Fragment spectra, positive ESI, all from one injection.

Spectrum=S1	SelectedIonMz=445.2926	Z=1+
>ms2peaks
81.070,505 C6H9+;
91.054,488 C7H7+;
93.070,1258 C7H9+;
95.086,449 C7H11+;
121.065,869 C8H9O+;
139.037,636 C5H8NaO3+;
157.047,752 C5H10NaO4+;
163.039,654 C9H7O3+;
191.104,618 C10H16NaO2+;
201.055,422;
225.110,1254 C10H18NaO4+;
275.162,607 C15H24NaO3+;
319.188,795 C17H28NaO4+;
345.204,9999 C19H30NaO4+;
413.267,638 C24H38NaO4+;
427.282,3110 C25H40NaO4+;
445.298,3447 C25H42NaO5+ precursor
Assignment: Best ion formula, uncertain: C25H42NaO5+. Estimated probability 0.70. RT = 697 s

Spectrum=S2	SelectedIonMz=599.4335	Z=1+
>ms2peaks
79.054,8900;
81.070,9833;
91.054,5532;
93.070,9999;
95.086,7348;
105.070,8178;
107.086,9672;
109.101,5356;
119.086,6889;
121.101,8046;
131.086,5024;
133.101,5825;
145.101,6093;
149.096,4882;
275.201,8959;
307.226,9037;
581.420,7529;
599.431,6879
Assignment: Fragments with one fitting formula: 149.096 C10H13O+, 145.101 C11H13+, 133.101 C10H13+, 131.086 C10H11+, 121.101 C9H13+, 119.086 C9H11+, 109.101 C8H13+, 107.086 C8H11+, 105.070 C8H9+, 95.086 C7H11+, 93.070 C7H9+, 91.054 C7H7+, 81.070 C6H9+, 79.054 C6H7+. Commonly read as 91.054 (benzyl or tropylium), though other structures fit. Tentative formulas, best first: C34H63O6S+ (score 0.21, explains 95%). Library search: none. RT = 786 s

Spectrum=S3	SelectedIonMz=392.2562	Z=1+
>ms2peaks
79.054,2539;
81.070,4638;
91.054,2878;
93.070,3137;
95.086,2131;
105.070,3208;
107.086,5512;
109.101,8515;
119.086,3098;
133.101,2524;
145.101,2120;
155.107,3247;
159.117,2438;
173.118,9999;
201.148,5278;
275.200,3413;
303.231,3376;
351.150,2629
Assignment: Fragments with one fitting formula: 173.118 C9H17O3+, 159.117 C12H15+, 155.107 C9H15O2+, 145.101 C11H13+, 133.101 C10H13+, 119.086 C9H11+, 109.101 C8H13+, 107.086 C8H11+, 105.070 C8H9+, 95.086 C7H11+, 93.070 C7H9+, 91.054 C7H7+, 81.070 C6H9+, 79.054 C6H7+. Commonly read as 91.054 (benzyl or tropylium), though other structures fit. Tentative formulas, best first: C19H39NO5P+ (score 0.16, explains 96%). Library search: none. RT = 727 s

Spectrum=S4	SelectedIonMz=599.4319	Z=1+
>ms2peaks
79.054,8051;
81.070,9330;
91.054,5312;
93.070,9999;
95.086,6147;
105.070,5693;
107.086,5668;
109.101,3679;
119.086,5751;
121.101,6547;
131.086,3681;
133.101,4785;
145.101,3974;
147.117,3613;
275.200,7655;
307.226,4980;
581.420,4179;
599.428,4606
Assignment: Mass differences fit H2O to 581.420. Tentative formulas, best first: C37H59O6+ (score 0.90, explains 100%). Under C37H59O6+: peaks explained: 581.420 C37H57O5+, 307.226 C19H31O3+, 275.200 C18H27O2+, 147.117 C11H15+, 145.101 C11H13+, 133.101 C10H13+, 131.086 C10H11+, 121.101 C9H13+, 119.086 C9H11+, 109.101 C8H13+, 107.086 C8H11+, 105.070 C8H9+, 95.086 C7H11+, 93.070 C7H9+, 91.054 C7H7+, 81.070 C6H9+, 79.054 C6H7+. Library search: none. RT = 737 s

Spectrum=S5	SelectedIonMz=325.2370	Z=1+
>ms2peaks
79.054,6035 C6H7+;
81.070,9999 C6H9+;
91.054,3105 C7H7+;
93.070,8173 C7H9+;
95.086,6904 C7H11+;
107.086,5712 C8H11+;
109.101,5200 C8H13+;
121.101,7636 C9H13+;
123.117,3340 C9H15+;
131.086,3091 C10H11+;
133.101,3862 C10H13+;
135.117,8446 C10H15+;
145.101,3166 C11H13+;
149.133,3769 C11H17+;
159.117,3484 C12H15+;
215.180,6928 C16H23+;
233.190,8857 C16H25O+;
325.238,3308 C19H33O4+ precursor
Assignment: Likely the lipid MG 16:3 (C19H32O4, [M+H]+). Estimated probability 0.88. RT = 677 s

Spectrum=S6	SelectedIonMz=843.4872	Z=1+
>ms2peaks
73.029,271 C3H5O2+;
79.055,559 C6H7+;
81.070,478 C6H9+;
85.029,423 C4H5O2+;
91.054,428 C7H7+;
93.070,577 C7H9+;
95.086,338 C7H11+;
97.029,531 C5H5O2+;
101.024,232 C4H5O3+;
105.070,385 C8H9+;
107.086,402 C8H11+;
119.086,342 C9H11+;
243.084,465 C9H16NaO6+;
291.195,242;
301.090,236 C11H18NaO8+;
535.288,1017;
549.268,1059;
843.488,9999 C45H72NaO13+ precursor
Assignment: C45H72NaO13+; most likely C45H72O13 as [M+Na]+. No structure assigned. A better scan would help confirm this. Estimated probability 0.86. RT = 773 s

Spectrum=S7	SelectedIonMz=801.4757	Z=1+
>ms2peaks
73.029,501 C3H5O2+;
79.054,648 C6H7+;
81.070,624 C6H9+;
85.029,812 C4H5O2+;
91.039,464 C3H7O3+;
91.054,339 C7H7+;
93.070,683 C7H9+;
95.086,510 C7H11+;
97.029,702 C5H5O2+;
107.085,330 C8H11+;
109.101,244 C8H13+;
121.101,362 C9H13+;
127.039,268 C6H7O3+;
243.084,361 C9H16NaO6+;
333.204,1102 C18H30NaO4+;
491.262,1376 C25H40NaO8+;
551.283,768;
801.476,9999 C43H70NaO12+ precursor
Assignment: C43H70NaO12+; most likely C43H70O12 as [M+Na]+. No structure assigned. Estimated probability 0.74. RT = 783 s

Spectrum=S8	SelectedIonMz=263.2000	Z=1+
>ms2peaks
79.054,2763 C6H7+;
81.070,3281 C6H9+;
83.086,911 C6H11+;
91.054,1706 C7H7+;
93.070,5200 C7H9+;
95.086,4265 C7H11+;
105.070,1466 C8H9+;
107.086,3249 C8H11+;
109.101,2856 C8H13+;
119.086,1853 C9H11+;
121.101,3425 C9H13+;
133.101,1675 C10H13+;
135.117,2729 C10H15+;
137.096,1345 C9H13O+;
147.117,1256 C11H15+;
189.127,1104 C13H17O+;
245.191,1195 C17H25O+;
263.201,9999 C17H27O2+ precursor
Assignment: A weak lead: FA 17:3;O, C17H28O3, [M+H-H2O]+. Estimated probability 0.55. RT = 770 s

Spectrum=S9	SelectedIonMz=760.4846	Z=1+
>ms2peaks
79.054,3425 C6H7+;
81.034,5146 C5H5O+;
81.070,3637 C6H9+;
91.054,2248 C7H7+;
93.070,4177 C7H9+;
95.049,2363 C6H7O+;
95.086,2607 C7H11+;
107.086,2163 C8H11+;
119.086,2023 C9H11+;
121.101,3108 C9H13+;
135.117,2317 C10H15+;
193.122,2157 C12H17O2+;
215.180,2705 C16H23+;
233.190,2064 C16H25O+;
267.159,9999 C15H23O4+;
307.226,8632 C19H31O3+;
499.342,4765;
517.352,2890
Assignment: Best ion formula, uncertain: C39H70NO13+. Estimated probability 0.62. RT = 753 s

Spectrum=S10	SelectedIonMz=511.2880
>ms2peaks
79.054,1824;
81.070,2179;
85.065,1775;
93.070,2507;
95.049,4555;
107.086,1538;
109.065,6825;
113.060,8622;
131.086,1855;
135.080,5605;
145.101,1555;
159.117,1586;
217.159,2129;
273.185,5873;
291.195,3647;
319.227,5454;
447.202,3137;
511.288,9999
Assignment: Fragments with one fitting formula: 159.117 C12H15+, 145.101 C11H13+, 135.080 C9H11O+, 131.086 C10H11+, 113.060 C6H9O2+, 109.065 C7H9O+, 107.086 C8H11+, 95.049 C6H7O+, 93.070 C7H9+, 85.065 C5H9O+, 81.070 C6H9+, 79.054 C6H7+. Tentative formulas, best first: C27H43O9+ (score 0.18, explains 95%). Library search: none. RT = 701 s

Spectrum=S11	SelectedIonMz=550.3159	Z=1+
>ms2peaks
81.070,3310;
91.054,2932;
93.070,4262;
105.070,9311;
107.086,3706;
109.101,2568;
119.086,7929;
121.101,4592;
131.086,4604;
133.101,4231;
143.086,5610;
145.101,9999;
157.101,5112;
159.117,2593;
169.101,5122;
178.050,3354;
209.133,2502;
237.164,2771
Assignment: Tentative formulas, best first: C33H44NO6+ (score 0.77, explains 100%); C26H49NO9P+ (score 0.21, explains 100%). Under C33H44NO6+: main product ions: 237.164 C18H21+, 209.133 C16H17+, 178.050 C9H8NO3+, 169.101 C13H13+, 159.117 C12H15+, 157.101 C12H13+, 145.101 C11H13+, 143.086 C11H11+, 133.101 C10H13+, 131.086 C10H11+, 121.101 C9H13+, 119.086 C9H11+, 109.101 C8H13+, 107.086 C8H11+, 105.070 C8H9+, 93.070 C7H9+, 91.054 C7H7+, 81.070 C6H9+. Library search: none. RT = 698 s

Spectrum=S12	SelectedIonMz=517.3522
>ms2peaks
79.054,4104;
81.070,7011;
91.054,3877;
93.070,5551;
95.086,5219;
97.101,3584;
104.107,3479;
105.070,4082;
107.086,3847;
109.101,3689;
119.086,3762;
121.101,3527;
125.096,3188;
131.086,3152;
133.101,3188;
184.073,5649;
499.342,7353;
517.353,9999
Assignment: Mass differences fit H2O to 499.342. Fragments with one fitting formula: 133.101 C10H13+, 131.086 C10H11+, 125.096 C8H13O+, 121.101 C9H13+, 119.086 C9H11+, 109.101 C8H13+, 107.086 C8H11+, 105.070 C8H9+, 104.107 C5H14NO+, 97.101 C7H13+, 95.086 C7H11+, 93.070 C7H9+, 91.054 C7H7+, 81.070 C6H9+, 79.054 C6H7+. Commonly read as 104.107 (choline), 91.054 (benzyl or tropylium), though other structures fit. Formula: undetermined. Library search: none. RT = 693 s

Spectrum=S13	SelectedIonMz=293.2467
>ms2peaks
79.054,2866 C6H7+;
81.070,9999 C6H9+;
91.054,2018 C7H7+;
93.070,3139 C7H9+;
95.086,7778 C7H11+;
105.070,2322 C8H9+;
107.086,2634 C8H11+;
109.065,2475 C7H9O+;
109.101,5712 C8H13+;
119.086,2541 C9H11+;
121.101,2361 C9H13+;
123.117,2676 C9H15+;
131.086,1567 C10H11+;
133.101,2401 C10H13+;
145.101,1542 C11H13+;
147.117,1631 C11H15+;
275.200,6479;
293.247,2265 C19H33O2+ precursor
Assignment: A weak lead: FA 18:3 methyl ester, C19H32O2, [M+H]+. Estimated probability 0.54. RT = 751 s

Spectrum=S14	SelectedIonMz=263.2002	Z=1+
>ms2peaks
79.054,4567 C6H7+;
81.070,5463 C6H9+;
83.086,1564 C6H11+;
91.054,2561 C7H7+;
93.070,7821 C7H9+;
95.086,5463 C7H11+;
105.070,2141 C8H9+;
107.086,6083 C8H11+;
109.101,2878 C8H13+;
119.086,2403 C9H11+;
121.101,7509 C9H13+;
123.117,1112 C9H15+;
133.101,2812 C10H13+;
135.117,3891 C10H15+;
147.117,1896 C11H15+;
149.133,1517 C11H17+;
245.226,1128;
263.201,9999 C17H27O2+ precursor
Assignment: A weak lead: FA 17:3;O, C17H28O3, [M+H-H2O]+. Estimated probability 0.55. RT = 717 s

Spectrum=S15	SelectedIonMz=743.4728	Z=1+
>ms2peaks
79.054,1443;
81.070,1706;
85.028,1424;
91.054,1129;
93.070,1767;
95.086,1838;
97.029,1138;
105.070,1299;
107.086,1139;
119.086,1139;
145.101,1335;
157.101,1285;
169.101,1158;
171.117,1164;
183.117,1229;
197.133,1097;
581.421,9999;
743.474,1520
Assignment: Mass differences fit C6H10O5 to 581.421. Tentative formulas, best first: C43H67O10+ (score 0.67, explains 100%). If right, neutral C43H66O10, [M+H]+. Under C43H67O10+: peaks explained: 581.421 C37H57O5+, 197.133 C15H17+, 183.117 C14H15+, 171.117 C13H15+, 169.101 C13H13+, 157.101 C12H13+, 145.101 C11H13+, 119.086 C9H11+, 107.086 C8H11+, 105.070 C8H9+, 97.029 C5H5O2+, 95.086 C7H11+, 93.070 C7H9+, 91.054 C7H7+, 85.028 C4H5O2+, 81.070 C6H9+, 79.054 C6H7+. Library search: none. RT = 763 s

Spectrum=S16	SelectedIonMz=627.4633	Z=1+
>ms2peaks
79.054,5610 C6H7+;
81.070,9999 C6H9+;
91.054,4433 C7H7+;
93.070,6855 C7H9+;
95.086,6796 C7H11+;
105.070,5458 C8H9+;
107.086,5073 C8H11+;
109.101,3408 C8H13+;
119.086,4873 C9H11+;
121.101,4287 C9H13+;
131.086,3386 C10H11+;
133.101,3877 C10H13+;
145.101,3403 C11H13+;
147.117,2922 C11H15+;
275.200,6547 C18H27O2+;
335.258,3918 C21H35O3+;
609.454,3471 C39H61O5+;
627.467,3686 C39H63O6+ precursor
Assignment: C39H63O6+; most likely C39H62O6 as [M+H]+. No structure assigned. Estimated probability 0.70. RT = 779 s

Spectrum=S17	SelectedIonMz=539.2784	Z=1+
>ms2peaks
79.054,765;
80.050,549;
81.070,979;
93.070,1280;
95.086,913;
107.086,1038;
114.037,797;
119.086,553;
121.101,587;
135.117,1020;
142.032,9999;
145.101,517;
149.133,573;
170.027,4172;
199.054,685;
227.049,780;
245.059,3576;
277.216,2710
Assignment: Fragments with one fitting formula: 149.133 C11H17+, 145.101 C11H13+, 135.117 C10H15+, 121.101 C9H13+, 119.086 C9H11+, 107.086 C8H11+, 95.086 C7H11+, 93.070 C7H9+, 81.070 C6H9+, 80.050 C5H6N+, 79.054 C6H7+. Tentative formulas, best first: C27H43N2O7S+ (score 0.47, explains 97%). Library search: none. RT = 737 s

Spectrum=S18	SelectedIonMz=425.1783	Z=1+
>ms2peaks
79.054,264 C6H7+;
81.070,1769 C6H9+;
83.086,292 C6H11+;
93.070,294 C7H9+;
95.086,619 C7H11+;
97.065,313 C6H9O+;
105.070,334 C8H9+;
107.086,454 C8H11+;
119.085,266 C9H11+;
127.000,1248 C3H4NaO4+;
185.042,1056 C6H10NaO5+;
243.048,453 C8H12NaO7+;
245.063,411 C8H14NaO7+;
271.043,268 C9H12NaO8+;
287.037,3435 C9H12NaO9+;
289.053,3518 C9H14NaO9+;
381.188,344 C18H30NaO7+;
425.178,9999 C19H30NaO9+ precursor
Assignment: [M+Na]+ of C19H30O9; a weak lead is C=CC(C)(CCC=C(C)C)OC1OC(COC(=O)CC(=O)O)C(O)C(O)C1O or something close to it. Estimated probability 0.50. RT = 739 s.
Ranked candidates for C19H30O9 [M+Na]+: 24% C=CC(C)(CCC=C(C)C)OC1OC(COC(=O)CC(=O)O)C(O)C(O)C1O; 16% CC(C)=CCCC(C)=CCOC1OC(COC(=O)CC(=O)O)C(O)C(O)C1O; 60% something else

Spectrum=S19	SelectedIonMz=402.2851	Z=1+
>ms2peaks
79.054,3061 C6H7+;
81.070,3989 C6H9+;
91.054,2949 C7H7+;
93.070,3432 C7H9+;
95.085,3452 C7H11+;
97.101,2438 C7H13+;
105.070,4123 C8H9+;
107.086,5634 C8H11+;
109.101,2430 C8H13+;
119.086,3991 C9H11+;
125.096,3261 C8H13O+;
133.101,4091 C10H13+;
145.101,2517 C11H13+;
147.117,2922 C11H15+;
217.143,2639 C11H21O4+;
257.190,2729 C18H25O+;
275.200,9999 C18H27O2+;
303.231,5371 C20H31O2+
Assignment: A weak lead: MG 18:3;O2, C21H36O6, [M+NH4]+. Estimated probability 0.54. RT = 685 s

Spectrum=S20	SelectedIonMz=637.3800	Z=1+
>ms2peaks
71.086,1359 C5H11+;
73.029,1197 C3H5O2+;
81.034,1238 C5H5O+;
81.070,1312 C6H9+;
85.029,5414 C4H5O2+;
85.101,1108 C6H13+;
91.039,3266 C3H7O3+;
95.086,1841 C7H11+;
97.029,4707 C5H5O2+;
103.039,930 C4H7O3+;
109.101,939 C8H13+;
127.039,2558 C6H7O3+;
145.050,1156 C6H9O4+;
147.044,1218 C9H7O2+;
239.237,1542 C16H31O+;
313.273,9999 C19H37O3+;
447.348,1155 C28H47O4+;
457.316,986 C25H45O7+
Assignment: Best ion formula, uncertain: C31H57O13+. RT = 723 s

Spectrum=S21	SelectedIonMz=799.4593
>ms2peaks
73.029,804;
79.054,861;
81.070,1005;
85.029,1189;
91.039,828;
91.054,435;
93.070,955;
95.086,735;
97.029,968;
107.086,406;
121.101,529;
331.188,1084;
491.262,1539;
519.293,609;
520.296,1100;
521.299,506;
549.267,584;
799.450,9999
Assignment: Fragments with one fitting formula: 121.101 C9H13+, 107.086 C8H11+, 97.029 C5H5O2+, 95.086 C7H11+, 93.070 C7H9+, 91.054 C7H7+, 91.039 C3H7O3+, 85.029 C4H5O2+, 81.070 C6H9+, 79.054 C6H7+, 73.029 C3H5O2+. Commonly read as 91.054 (benzyl or tropylium), though other structures fit. Formula: undetermined. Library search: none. RT = 787 s

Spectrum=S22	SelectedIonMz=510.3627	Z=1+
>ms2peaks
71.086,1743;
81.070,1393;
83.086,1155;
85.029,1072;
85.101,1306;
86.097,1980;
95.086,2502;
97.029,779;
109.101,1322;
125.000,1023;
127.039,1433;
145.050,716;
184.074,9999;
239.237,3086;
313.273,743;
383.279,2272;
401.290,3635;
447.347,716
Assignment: Fragments with one fitting formula: 127.039 C6H7O3+, 109.101 C8H13+, 97.029 C5H5O2+, 95.086 C7H11+, 86.097 C5H12N+, 85.101 C6H13+, 85.029 C4H5O2+, 83.086 C6H11+, 81.070 C6H9+, 71.086 C5H11+. Formula: undetermined. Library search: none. RT = 785 s

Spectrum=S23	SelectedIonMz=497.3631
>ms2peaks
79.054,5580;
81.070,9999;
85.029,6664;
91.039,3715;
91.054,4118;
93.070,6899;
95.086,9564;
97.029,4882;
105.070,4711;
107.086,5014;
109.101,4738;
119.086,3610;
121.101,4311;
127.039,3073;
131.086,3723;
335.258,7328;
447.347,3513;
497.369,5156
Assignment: Tentative formulas, best first: C32H49O4+ (score 0.86, explains 100%). Under C32H49O4+: fragment formulas: 447.347 C28H47O4+, 335.258 C21H35O3+, 131.086 C10H11+, 127.039 C6H7O3+, 121.101 C9H13+, 119.086 C9H11+, 109.101 C8H13+, 107.086 C8H11+, 105.070 C8H9+, 97.029 C5H5O2+, 95.086 C7H11+, 93.070 C7H9+, 91.054 C7H7+, 91.039 C3H7O3+, 85.029 C4H5O2+, 81.070 C6H9+, 79.054 C6H7+. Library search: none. RT = 672 s

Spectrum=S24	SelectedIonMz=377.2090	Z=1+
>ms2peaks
79.055,4982 C6H7+;
81.070,9999 C6H9+;
83.086,7750 C6H11+;
91.055,4515 C7H7+;
93.070,8447 C7H9+;
95.049,6572 C6H7O+;
95.086,7776 C7H11+;
105.070,5259 C8H9+;
107.049,5212 C7H7O+;
107.086,5909 C8H11+;
109.101,5165 C8H13+;
119.086,6496 C9H11+;
121.101,4817 C9H13+;
131.086,2651 C10H11+;
133.101,5459 C10H13+;
159.118,2731 C12H15+;
173.024,5777;
179.144,6959 C12H19O+
Assignment: Best ion formula, uncertain: C20H34KO4+. Estimated probability 0.84. RT = 753 s

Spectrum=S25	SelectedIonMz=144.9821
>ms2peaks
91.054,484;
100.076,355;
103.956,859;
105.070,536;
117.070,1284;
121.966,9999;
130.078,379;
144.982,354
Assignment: Formula: undetermined. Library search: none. RT = 754 s

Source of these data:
Source: Solanum lycopersicum
MS platform: Q Exactive
Method: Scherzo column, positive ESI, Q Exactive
Material: Leaves
Extract: methanol-water (1:1)
Title: Tomato Endophyte Positive Mode
